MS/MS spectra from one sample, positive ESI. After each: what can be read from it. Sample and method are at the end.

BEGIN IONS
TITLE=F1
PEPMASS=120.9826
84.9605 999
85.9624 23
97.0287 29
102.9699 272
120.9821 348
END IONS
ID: Likely inorganic or metal-containing ion. This scan alone may not settle the call. Elutes at 2.1 min.

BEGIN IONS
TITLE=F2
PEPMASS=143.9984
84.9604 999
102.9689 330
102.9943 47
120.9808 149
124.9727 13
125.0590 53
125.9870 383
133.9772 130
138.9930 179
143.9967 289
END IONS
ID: Likely inorganic or metal-containing ion. Elutes at 2.1 min.

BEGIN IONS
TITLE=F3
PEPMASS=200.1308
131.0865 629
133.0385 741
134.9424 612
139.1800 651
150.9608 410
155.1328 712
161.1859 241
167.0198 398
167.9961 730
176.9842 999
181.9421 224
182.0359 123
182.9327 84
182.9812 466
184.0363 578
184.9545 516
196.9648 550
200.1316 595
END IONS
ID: Tentative composition C10H18NO3+. This scan alone may not settle the call. Some main peaks are unassigned, so the spectrum may be mixed. Elutes at 2.1 min.

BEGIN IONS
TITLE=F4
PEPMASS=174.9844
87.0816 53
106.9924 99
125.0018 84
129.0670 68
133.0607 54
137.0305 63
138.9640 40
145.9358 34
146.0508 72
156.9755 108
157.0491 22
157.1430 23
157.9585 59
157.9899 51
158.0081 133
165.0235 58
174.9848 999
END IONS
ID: Likely inorganic or metal-containing ion. This scan alone may not settle the call. Elutes at 2.2 min.

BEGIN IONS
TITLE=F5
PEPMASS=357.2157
87.0392 23
101.0607 108 C5H9O2+
102.0621 28
133.0864 284 C6H13O3+
134.0887 28
145.0874 140 C7H13O3+
177.1112 59 C8H17O4+ (loss of C7H16O5)
189.1062 75
189.1301 51
191.9735 30
195.1236 115 C8H19O5+ (loss of C7H14O4)
207.1183 96
232.9313 33
233.1230 30
248.8953 49
251.1501 134 C11H23O6+ (loss of C4H10O3)
255.1680 25
263.0453 35
269.1618 30 C11H25O7+ (loss of C4H8O2)
271.9322 32
290.0452 35
295.1795 23
302.8906 43
308.9041 42
313.1945 25
314.1784 33
319.8758 25
326.9196 25
327.1177 27
330.8782 33
335.9791 41
336.8938 26
350.1497 27
354.8754 28
355.1339 39
357.2112 999 precursor
END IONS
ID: Ion C15H33O9+, likely [M+H]+ of C15H32O9; structure open. This scan alone may not settle the call. Elutes at 2.2 min.
Candidates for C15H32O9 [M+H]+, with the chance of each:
  OCCOCCOCC(COCCOCCO)OCCOCCO (0.16)
  1,3-bis[2-[2-(2-hydroxyethoxy)ethoxy]ethoxy]propan-2-ol, OCCOCCOCCOCC(O)COCCOCCOCCO (0.12)
  OCCOCCOCC(COCCO)(COCCO)COCCO (0.07)
  OCCOCCOCCOCCOCCOCCOCC(O)CO (0.03)
  COC(O)COCCOCCOCCOCCOCCOCCO (0.03)
  other (0.59)

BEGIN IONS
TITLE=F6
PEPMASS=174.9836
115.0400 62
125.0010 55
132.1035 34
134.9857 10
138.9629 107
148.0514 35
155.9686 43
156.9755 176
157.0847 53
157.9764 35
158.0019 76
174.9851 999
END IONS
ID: Likely inorganic or metal-containing ion. This scan alone may not settle the call. Elutes at 2.2 min.

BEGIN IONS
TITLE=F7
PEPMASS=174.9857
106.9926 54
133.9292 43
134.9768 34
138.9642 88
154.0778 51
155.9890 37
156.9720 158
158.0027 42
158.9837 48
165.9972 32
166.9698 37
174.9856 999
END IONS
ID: Likely inorganic or metal-containing ion. This scan alone may not settle the call. Elutes at 2.2 min.

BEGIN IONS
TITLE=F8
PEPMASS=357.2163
89.0620 67
99.0433 27 C5H7O2+
101.0617 87 C5H9O2+
107.0691 29 C4H11O3+
133.0873 289 C6H13O3+
145.0855 168 C7H13O3+
145.1300 19
151.0963 66 C6H15O4+
163.0964 34 C7H15O4+ (loss of C8H18O5)
171.0972 20
177.1137 115 C8H17O4+ (loss of C7H16O5)
187.1082 23
189.1143 148 C9H17O4+ (loss of C6H16O5)
195.1226 75 C8H19O5+ (loss of C7H14O4)
196.1362 20
207.1228 146 C9H19O5+ (loss of C6H14O4)
208.1262 30
235.8988 21
251.1460 34
269.1589 66 C11H25O7+ (loss of C4H8O2)
272.8849 23
277.8401 20
290.8961 39
295.1788 25 C13H27O7+ (loss of C2H6O2)
306.9037 25
310.9076 37
311.1866 31
313.1840 36 C13H29O8+ (loss of C2H4O)
328.8530 20
329.8871 39
338.9146 25
339.2002 29 C15H31O8+ (loss of H2O)
339.3885 20
339.9090 21
354.9284 20
357.2119 999 precursor
END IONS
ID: Ion C15H33O9+, likely [M+H]+ of C15H32O9; structure open. Elutes at 2.2 min.

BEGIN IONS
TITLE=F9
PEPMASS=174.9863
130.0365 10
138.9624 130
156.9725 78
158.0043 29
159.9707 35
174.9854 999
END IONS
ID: Likely inorganic or metal-containing ion. This scan alone may not settle the call. Elutes at 2.2 min.

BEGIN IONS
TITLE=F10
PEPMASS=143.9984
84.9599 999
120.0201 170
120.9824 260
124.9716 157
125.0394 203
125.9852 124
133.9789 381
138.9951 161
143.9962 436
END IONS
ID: Likely inorganic or metal-containing ion. Elutes at 2.2 min.

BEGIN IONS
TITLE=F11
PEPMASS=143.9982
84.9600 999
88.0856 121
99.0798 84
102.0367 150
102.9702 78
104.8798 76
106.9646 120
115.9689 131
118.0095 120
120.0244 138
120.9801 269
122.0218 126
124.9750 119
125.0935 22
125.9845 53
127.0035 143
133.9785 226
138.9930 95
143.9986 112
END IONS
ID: Tentative composition C3H8Cl2NO+. This scan alone may not settle the call. Some main peaks are unassigned, so the spectrum may be mixed. Elutes at 2.3 min.

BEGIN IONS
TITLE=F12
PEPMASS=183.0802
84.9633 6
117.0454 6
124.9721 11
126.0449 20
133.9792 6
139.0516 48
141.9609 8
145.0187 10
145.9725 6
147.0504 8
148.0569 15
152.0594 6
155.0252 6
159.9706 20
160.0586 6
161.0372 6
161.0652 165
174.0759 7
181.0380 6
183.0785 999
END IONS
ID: Likely inorganic or metal-containing ion. This scan alone may not settle the call. Elutes at 2.3 min.

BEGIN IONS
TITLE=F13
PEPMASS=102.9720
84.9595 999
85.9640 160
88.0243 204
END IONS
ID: Likely inorganic or metal-containing ion. This scan alone may not settle the call. Elutes at 2.3 min.

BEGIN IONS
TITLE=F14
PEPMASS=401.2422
89.0611 52 C4H9O2+
101.0610 79 C5H9O2+
103.0813 11
107.0712 15 C4H11O3+
133.0863 321 C6H13O3+
134.0908 44
145.0858 190 C7H13O3+
146.0921 16
151.0955 17 C6H15O4+
163.0972 32 C7H15O4+
177.1124 110 C8H17O4+
187.1473 11
189.1142 157 C9H17O4+
191.1317 12
195.1243 127 C8H19O5+
207.1238 52 C9H19O5+ (loss of C8H18O5)
207.1775 11
208.1289 11
233.1438 16
236.9926 13
239.1464 59 C10H23O6+ (loss of C7H14O4)
251.1525 79
269.1601 33 C11H25O7+ (loss of C6H12O3)
283.1847 11
290.0471 11
295.1746 25 C13H27O7+ (loss of C4H10O3)
296.1790 16
313.1877 55 C13H29O8+ (loss of C4H8O2)
320.8345 11
354.9033 12
357.2108 19 C15H33O9+ (loss of C2H4O)
362.8993 12
373.8862 13
377.8786 13
389.8485 11
401.2387 999 precursor
END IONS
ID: Ion C17H37O10+, likely [M+H]+ of C17H36O10; structure open. This scan alone may not settle the call. Elutes at 2.3 min.

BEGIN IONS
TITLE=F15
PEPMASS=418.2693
89.0613 36
101.0606 47 C5H9O2+
133.0858 79 C6H13O3+
145.0885 49
177.1135 34
189.1133 47 C9H17O4+
195.1195 34
207.1218 24
220.0976 41 C12H14NO3+ (loss of C5H26O7)
233.1407 10
251.1497 15
357.2135 17
383.2225 10
401.2396 999 C17H37O10+ (loss of NH3)
402.2415 226
403.2455 25
418.2663 147 precursor
END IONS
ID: Ion C17H40NO10+, likely [M+NH4]+ of C17H36O10; structure open. Class: Glycerolipids. Elutes at 2.3 min.
Candidates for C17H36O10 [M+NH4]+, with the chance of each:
  OCCOCCOCCOCCOCC(O)COCCOCCOCCO (in silico) (0.06)
  OCCOCCOCCOCCOCCOCC(O)COCCOCCO (in silico) (0.05)
  other (0.89)

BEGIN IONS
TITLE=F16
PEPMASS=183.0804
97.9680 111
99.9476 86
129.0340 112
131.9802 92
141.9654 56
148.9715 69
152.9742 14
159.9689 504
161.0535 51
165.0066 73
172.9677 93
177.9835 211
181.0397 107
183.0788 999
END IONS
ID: Likely inorganic or metal-containing ion. This scan alone may not settle the call. Elutes at 2.3 min.

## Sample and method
Species: Homo sapiens
Acquired on: maXis
Preparation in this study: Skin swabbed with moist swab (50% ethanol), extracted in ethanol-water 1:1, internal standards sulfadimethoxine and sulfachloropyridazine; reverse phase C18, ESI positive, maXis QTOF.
Method: C18 reverse phase, ESI positive, maXis
Clinical group: healthy
Extract: ethanol-water 1:1
Material: facial skin swab
Title: Shiseido skin samples
